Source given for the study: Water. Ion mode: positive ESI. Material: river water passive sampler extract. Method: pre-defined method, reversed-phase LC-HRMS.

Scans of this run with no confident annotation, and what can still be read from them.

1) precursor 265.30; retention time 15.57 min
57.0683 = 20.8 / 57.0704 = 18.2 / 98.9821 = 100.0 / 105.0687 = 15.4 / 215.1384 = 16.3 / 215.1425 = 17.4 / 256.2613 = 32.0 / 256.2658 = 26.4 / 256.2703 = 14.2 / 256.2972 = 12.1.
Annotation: No annotation.

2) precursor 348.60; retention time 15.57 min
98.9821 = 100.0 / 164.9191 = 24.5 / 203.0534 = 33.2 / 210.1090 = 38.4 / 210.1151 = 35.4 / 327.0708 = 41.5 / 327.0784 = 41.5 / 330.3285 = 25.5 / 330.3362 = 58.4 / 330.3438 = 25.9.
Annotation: No annotation.

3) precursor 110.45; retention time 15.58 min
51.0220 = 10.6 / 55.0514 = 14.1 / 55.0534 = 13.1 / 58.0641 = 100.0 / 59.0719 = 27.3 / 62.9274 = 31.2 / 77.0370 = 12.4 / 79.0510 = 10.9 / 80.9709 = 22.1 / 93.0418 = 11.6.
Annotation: Not annotated.

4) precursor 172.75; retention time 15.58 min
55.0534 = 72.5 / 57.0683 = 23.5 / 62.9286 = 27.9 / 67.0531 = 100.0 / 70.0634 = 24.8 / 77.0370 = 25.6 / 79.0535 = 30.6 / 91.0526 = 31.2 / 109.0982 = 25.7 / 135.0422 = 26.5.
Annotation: No annotation.

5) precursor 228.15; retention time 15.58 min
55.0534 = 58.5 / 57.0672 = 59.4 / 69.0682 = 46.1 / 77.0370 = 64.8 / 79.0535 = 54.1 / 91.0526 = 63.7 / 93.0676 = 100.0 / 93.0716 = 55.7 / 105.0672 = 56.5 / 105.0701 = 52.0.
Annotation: Fragments with one fitting formula: 105.0701 C8H9+.

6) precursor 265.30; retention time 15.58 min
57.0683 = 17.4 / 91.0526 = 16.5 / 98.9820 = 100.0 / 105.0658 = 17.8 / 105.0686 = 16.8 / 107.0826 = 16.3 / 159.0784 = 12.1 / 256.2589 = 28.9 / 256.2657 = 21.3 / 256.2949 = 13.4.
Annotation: No annotation.

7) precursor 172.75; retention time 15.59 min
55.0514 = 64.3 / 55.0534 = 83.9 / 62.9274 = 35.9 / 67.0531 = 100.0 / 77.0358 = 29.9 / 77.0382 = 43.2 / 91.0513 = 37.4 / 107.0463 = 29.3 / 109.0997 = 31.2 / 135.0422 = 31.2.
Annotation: Unassigned.

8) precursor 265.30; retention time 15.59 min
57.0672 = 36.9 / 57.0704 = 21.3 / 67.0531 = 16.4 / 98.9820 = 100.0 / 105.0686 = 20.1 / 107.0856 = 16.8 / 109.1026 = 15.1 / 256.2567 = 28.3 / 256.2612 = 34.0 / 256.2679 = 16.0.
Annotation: Unassigned.

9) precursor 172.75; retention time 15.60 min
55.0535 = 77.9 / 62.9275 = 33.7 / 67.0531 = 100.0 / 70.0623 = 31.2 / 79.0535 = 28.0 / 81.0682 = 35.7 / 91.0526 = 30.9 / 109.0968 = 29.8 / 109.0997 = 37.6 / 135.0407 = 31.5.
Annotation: No confident match or formula.

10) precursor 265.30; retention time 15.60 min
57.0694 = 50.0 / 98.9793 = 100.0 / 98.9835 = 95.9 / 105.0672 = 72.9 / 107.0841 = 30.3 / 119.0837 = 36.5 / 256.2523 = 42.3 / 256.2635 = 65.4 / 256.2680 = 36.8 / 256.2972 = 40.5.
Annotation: Unassigned.

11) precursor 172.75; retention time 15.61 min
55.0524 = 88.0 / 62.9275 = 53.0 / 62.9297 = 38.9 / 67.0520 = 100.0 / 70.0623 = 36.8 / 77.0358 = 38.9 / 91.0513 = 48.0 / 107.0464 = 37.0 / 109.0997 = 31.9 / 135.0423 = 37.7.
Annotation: Unassigned.

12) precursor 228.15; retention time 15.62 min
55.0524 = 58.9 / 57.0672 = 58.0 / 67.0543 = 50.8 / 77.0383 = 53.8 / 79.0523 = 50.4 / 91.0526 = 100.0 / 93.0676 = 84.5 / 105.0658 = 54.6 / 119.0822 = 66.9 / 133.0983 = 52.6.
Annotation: Fragments with one fitting formula: 77.0383 C6H5+, 67.0543 C5H7+.

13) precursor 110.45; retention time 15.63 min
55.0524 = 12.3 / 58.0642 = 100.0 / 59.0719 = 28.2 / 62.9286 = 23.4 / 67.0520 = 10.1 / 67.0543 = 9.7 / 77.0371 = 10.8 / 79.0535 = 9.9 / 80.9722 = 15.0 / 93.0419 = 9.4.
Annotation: Unassigned.

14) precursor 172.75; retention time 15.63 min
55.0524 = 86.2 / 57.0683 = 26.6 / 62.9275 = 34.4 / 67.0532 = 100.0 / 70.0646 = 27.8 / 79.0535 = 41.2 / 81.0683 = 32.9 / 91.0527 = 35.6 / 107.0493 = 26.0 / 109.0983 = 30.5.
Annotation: No annotation.

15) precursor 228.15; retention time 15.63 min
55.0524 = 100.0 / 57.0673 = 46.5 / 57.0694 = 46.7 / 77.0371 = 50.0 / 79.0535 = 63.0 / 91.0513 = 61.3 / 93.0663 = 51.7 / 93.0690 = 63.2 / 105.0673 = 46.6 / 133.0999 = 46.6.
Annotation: No annotation.

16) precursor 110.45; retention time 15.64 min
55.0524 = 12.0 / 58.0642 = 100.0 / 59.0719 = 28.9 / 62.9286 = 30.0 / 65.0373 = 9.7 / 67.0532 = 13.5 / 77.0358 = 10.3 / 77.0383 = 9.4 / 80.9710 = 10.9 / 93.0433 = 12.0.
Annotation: Not annotated.

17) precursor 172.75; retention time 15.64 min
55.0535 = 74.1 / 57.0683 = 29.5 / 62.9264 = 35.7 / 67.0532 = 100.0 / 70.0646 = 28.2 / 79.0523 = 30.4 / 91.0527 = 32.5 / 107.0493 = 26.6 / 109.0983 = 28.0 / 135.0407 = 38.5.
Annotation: Unassigned.

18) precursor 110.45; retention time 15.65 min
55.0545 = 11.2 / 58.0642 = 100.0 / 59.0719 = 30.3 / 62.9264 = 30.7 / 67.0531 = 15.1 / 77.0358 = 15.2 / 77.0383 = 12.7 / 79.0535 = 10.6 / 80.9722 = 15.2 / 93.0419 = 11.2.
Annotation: No annotation.

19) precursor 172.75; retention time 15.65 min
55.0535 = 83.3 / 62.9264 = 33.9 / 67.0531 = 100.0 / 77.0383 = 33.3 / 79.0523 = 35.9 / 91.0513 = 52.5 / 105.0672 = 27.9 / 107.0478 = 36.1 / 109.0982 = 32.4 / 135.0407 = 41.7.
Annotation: Unassigned.

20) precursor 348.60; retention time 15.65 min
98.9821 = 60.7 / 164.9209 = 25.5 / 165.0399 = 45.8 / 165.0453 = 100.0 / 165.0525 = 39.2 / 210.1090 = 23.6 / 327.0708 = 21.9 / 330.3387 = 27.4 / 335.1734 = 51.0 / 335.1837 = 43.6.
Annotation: No confident match or formula.

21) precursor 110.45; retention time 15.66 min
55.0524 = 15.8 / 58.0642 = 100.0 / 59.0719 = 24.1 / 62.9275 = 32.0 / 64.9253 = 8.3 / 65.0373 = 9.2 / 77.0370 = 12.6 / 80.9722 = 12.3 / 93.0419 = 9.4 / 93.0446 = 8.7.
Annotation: Not annotated.

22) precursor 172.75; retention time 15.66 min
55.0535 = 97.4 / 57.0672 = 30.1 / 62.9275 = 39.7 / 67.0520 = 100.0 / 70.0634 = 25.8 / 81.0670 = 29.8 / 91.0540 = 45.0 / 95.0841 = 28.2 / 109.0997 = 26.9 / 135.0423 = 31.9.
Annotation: Not annotated.

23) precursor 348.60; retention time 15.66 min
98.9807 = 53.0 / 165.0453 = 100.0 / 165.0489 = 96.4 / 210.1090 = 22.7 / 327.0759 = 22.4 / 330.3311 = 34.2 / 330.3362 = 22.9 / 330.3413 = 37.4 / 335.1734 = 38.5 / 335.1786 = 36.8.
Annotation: Unknown.

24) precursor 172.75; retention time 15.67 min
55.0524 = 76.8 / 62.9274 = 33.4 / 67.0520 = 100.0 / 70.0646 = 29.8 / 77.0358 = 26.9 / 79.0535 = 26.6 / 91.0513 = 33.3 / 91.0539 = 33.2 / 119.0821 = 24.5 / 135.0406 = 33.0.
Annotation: Unassigned.

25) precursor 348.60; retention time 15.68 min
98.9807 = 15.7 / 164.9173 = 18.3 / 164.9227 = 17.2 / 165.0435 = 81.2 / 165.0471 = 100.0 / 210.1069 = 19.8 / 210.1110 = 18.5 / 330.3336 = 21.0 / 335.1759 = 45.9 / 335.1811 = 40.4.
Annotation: No confident match or formula.

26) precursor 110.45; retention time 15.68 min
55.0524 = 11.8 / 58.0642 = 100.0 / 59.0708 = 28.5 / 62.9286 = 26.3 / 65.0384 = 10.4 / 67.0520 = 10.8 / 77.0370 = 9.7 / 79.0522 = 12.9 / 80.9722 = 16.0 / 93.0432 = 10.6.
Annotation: Not annotated.

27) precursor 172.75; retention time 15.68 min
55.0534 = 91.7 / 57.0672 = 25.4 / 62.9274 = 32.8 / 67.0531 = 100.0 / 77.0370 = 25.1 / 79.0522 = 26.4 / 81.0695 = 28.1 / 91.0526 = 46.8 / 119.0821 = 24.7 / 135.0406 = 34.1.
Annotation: Unassigned.

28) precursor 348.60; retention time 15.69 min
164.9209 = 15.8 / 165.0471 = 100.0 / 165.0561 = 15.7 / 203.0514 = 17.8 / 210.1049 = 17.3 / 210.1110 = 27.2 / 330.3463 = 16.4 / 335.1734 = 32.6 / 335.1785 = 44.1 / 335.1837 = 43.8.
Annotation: Unknown.

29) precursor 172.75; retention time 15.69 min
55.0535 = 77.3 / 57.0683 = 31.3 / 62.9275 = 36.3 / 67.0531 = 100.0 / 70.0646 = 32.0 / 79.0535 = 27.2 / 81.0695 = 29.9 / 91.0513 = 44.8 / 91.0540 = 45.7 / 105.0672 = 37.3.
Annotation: Unassigned.

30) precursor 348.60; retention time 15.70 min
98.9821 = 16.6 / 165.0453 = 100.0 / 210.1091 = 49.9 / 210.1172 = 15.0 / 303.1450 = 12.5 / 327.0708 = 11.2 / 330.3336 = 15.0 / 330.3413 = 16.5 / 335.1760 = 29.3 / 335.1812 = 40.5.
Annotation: No confident match or formula.

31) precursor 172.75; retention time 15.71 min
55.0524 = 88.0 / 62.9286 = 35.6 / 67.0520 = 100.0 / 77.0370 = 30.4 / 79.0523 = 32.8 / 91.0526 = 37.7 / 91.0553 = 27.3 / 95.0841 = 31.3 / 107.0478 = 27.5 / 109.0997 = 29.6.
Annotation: No confident match or formula.

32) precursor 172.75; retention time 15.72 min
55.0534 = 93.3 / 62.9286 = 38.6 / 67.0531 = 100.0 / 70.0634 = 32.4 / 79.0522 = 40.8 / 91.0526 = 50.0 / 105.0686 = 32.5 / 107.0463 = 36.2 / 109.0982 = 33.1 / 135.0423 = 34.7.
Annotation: Unknown.

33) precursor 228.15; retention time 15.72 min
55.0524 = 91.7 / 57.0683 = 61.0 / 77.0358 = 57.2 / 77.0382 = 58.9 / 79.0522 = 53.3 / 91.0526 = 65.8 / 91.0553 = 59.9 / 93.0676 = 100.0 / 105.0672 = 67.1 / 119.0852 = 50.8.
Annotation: Fragments with one fitting formula: 119.0852 C9H11+, 77.0382 C6H5+.

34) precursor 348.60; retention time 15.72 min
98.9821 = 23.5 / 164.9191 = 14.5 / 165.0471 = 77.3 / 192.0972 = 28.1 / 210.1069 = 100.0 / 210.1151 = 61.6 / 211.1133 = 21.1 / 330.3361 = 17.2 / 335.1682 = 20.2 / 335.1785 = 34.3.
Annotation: No confident match or formula.
